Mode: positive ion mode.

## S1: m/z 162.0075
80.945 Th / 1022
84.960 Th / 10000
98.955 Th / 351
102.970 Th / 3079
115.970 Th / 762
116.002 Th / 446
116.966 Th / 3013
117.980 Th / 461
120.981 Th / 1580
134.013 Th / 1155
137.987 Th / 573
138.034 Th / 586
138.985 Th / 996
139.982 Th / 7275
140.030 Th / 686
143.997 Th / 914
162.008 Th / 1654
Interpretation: Reads as inorganic or metal-containing ion. tR 100 s.

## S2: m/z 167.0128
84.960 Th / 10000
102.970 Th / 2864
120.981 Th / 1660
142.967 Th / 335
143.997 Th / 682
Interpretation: Reads as inorganic or metal-containing ion. tR 97 s.

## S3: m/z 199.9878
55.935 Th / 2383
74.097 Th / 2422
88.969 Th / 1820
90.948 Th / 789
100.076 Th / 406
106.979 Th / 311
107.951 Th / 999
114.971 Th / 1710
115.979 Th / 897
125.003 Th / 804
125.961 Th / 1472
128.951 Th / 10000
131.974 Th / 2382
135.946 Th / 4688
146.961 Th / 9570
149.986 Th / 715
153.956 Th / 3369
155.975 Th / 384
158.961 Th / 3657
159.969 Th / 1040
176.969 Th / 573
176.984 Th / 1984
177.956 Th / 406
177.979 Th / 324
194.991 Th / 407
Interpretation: Reads as inorganic or metal-containing ion. tR 99 s.

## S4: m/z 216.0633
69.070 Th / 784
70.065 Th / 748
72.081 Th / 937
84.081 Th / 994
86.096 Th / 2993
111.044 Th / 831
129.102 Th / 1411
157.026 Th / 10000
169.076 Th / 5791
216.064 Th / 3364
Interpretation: Composition C10H11NNaO3+; not identified further. This ion alone may not settle the call. tR 107 s.

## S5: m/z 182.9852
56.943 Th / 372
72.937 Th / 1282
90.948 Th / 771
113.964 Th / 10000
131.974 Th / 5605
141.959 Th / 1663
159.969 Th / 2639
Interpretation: Reads as inorganic or metal-containing ion. tR 99 s.

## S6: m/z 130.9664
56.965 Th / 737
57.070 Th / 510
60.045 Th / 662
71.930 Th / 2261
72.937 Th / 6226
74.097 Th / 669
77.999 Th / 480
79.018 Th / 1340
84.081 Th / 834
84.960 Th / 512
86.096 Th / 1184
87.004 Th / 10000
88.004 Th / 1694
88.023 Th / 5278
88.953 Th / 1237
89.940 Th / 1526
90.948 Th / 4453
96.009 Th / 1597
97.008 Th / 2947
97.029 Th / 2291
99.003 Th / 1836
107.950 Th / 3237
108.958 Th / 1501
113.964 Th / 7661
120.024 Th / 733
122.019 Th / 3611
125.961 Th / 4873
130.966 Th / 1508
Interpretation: Probably not a sample metabolite as such: iron adduct ion, FeC2H5NO2+. tR 103 s.

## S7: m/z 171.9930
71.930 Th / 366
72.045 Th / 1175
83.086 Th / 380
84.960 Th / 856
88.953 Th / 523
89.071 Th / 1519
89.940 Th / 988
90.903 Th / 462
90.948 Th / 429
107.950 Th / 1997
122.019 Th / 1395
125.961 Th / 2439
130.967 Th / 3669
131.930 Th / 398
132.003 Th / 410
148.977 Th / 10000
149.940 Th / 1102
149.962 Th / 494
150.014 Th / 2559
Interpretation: Reads as inorganic or metal-containing ion. tR 100 s.

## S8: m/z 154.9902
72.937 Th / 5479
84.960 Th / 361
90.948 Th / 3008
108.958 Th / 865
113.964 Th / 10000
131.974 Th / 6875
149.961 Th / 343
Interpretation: Reads as inorganic or metal-containing ion. tR 104 s.

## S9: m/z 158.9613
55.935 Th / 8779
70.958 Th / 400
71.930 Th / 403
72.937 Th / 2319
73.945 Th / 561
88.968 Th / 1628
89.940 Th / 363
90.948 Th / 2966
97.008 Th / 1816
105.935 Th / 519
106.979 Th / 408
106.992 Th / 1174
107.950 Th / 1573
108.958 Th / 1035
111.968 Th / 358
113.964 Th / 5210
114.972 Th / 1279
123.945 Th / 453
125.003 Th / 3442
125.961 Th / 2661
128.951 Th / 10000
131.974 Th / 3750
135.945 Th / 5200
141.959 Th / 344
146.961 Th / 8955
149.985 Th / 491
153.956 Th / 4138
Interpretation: Reads as inorganic or metal-containing ion. tR 102 s.

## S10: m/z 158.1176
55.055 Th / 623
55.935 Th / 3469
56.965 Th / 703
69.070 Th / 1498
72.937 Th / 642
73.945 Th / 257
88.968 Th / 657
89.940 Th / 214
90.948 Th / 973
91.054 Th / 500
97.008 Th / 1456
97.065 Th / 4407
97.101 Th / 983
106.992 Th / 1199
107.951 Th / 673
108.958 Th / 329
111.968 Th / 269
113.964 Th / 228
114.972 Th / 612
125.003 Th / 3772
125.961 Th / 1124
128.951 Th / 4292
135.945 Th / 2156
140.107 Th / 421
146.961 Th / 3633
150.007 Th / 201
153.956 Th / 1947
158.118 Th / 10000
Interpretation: Composition C8H16NO2+; not identified further. A better scan would help confirm this. Some main peaks are unassigned, so the spectrum may be mixed. tR 109 s.

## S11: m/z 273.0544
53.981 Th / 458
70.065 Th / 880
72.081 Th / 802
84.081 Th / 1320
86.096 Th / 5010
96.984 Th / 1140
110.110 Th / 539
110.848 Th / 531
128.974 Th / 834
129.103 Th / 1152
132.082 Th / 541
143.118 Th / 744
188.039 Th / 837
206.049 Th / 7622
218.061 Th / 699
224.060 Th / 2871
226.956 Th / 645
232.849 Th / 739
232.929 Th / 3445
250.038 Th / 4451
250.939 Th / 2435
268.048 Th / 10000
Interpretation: Fragments with one fitting formula: 84.081 C5H10N+, 72.081 C4H10N+, 70.065 C4H8N+. No formula scored well. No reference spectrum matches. tR 109 s.

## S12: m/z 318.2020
60.045 Th / 1443 "C2H6NO+"
72.081 Th / 3123 "C4H10N+"
84.081 Th / 397
86.097 Th / 3989 "C5H12N+"
87.055 Th / 1185 "C3H7N2O+"
114.092 Th / 461 "C6H12NO+"
118.086 Th / 308
132.102 Th / 544 "C6H14NO2+ (loss of C8H14N2O3)"
159.113 Th / 10000 "C7H15N2O2+ (loss of C7H13NO3)"
173.128 Th / 7607 "C8H17N2O2+ (loss of C6H11NO3)"
174.131 Th / 462
187.108 Th / 2410 "C8H15N2O3+ (loss of C6H13NO2)"
188.073 Th / 327
188.111 Th / 332
201.124 Th / 1204 "C9H17N2O3+ (loss of C5H11NO2)"
Interpretation: Tentatively Ser-Val-Leu, CC(C)CC(NC(=O)C(NC(=O)C(N)CO)C(C)C)C(=O)O or a related isomer (C14H27N3O5, [M+H]+). tR 98 s.
Structure candidates for C14H27N3O5 [M+H]+, most likely first: Ser-Val-Ile, CCC(C)C(NC(=O)C(NC(=O)C(N)CO)C(C)C)C(=O)O, p=20% | Ser-Val-Leu, CC(C)CC(NC(=O)C(NC(=O)C(N)CO)C(C)C)C(=O)O, p=15% | Ser-Leu-Val, CC(C)CC(NC(=O)C(N)CO)C(=O)NC(C(=O)O)C(C)C, p=7% | not listed, p=58%

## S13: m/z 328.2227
56.018 Th / 417
70.065 Th / 2294 "C4H8N+"
72.081 Th / 4614 "C4H10N+"
80.990 Th / 515
86.097 Th / 9795 "C5H12N+"
116.071 Th / 10000 "C5H10NO2+"
124.948 Th / 593
185.165 Th / 6597 "C10H21N2O+ (loss of C6H9NO3)"
213.160 Th / 2622 "C11H21N2O2+ (loss of C5H9NO2)"
Interpretation: Tentatively Leu-Val-Pro, CC(C)CC(N)C(=O)NC(C(=O)N1CCCC1C(=O)O)C(C)C or a related isomer (C16H29N3O4, [M+H]+). tR 97 s.
Structure candidates for C16H29N3O4 [M+H]+, most likely first: Ile-Val-Pro, CCC(C)C(N)C(=O)NC(C(=O)N1CCCC1C(=O)O)C(C)C, p=10% | Val-Ile-Pro, CCC(C)C(NC(=O)C(N)C(C)C)C(=O)N1CCCC1C(=O)O, p=8% | Leu-Val-Pro, CC(C)CC(N)C(=O)NC(C(=O)N1CCCC1C(=O)O)C(C)C, p=6% | Val-Leu-Pro, CC(C)CC(NC(=O)C(N)C(C)C)C(=O)N1CCCC1C(=O)O, p=4% | not listed, p=72%

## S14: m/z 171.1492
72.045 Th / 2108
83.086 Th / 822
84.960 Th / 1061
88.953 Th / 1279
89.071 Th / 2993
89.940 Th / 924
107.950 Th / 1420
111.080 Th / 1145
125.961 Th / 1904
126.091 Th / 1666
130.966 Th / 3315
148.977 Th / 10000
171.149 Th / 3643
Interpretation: Ion formula probably C9H19N2O+. Some main peaks are unassigned, so the spectrum may be mixed. tR 106 s.

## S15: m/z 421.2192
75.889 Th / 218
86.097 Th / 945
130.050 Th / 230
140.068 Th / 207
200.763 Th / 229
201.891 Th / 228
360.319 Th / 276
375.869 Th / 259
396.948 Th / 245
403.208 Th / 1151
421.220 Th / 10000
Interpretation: Losses from the precursor: H2O to 403.208. Formula candidates: C18H33N2O9+ 0.51. The first would be C18H32N2O9 as [M+H]+. Assuming C18H33N2O9+: assigned ions: 403.208 C18H31N2O8+, 130.050 C5H8NO3+, 86.097 C5H12N+. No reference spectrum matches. tR 106 s.

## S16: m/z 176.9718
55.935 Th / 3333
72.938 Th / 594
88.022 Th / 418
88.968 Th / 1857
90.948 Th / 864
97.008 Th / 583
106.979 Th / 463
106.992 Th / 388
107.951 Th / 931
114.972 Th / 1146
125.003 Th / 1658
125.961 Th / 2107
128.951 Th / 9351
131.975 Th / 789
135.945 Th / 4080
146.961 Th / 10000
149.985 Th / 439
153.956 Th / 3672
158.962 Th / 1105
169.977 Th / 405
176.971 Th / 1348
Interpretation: Reads as inorganic or metal-containing ion. tR 101 s.

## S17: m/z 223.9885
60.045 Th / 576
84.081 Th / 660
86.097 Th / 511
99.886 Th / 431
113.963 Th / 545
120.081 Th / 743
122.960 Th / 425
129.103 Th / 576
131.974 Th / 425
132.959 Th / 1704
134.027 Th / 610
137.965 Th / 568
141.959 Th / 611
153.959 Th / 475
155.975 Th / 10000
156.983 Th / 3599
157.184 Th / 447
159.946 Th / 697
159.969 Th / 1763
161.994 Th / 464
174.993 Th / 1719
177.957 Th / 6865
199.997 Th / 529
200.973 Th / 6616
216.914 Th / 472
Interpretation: Reads as inorganic or metal-containing ion. tR 101 s.

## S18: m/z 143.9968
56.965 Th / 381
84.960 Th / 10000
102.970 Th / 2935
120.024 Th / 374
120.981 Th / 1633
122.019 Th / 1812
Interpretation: Reads as inorganic or metal-containing ion. tR 104 s.

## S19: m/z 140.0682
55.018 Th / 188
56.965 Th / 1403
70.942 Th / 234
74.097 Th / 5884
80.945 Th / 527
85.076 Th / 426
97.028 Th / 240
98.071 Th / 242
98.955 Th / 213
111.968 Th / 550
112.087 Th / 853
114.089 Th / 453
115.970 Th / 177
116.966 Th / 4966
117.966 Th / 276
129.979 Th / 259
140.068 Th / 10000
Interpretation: Ion formula probably C5H11NNaO2+. This spectrum alone may not be enough to confirm it. tR 96 s.

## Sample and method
Source: Rattus norvegicus
Mass spectrometer: maXis
Material: feces
Method: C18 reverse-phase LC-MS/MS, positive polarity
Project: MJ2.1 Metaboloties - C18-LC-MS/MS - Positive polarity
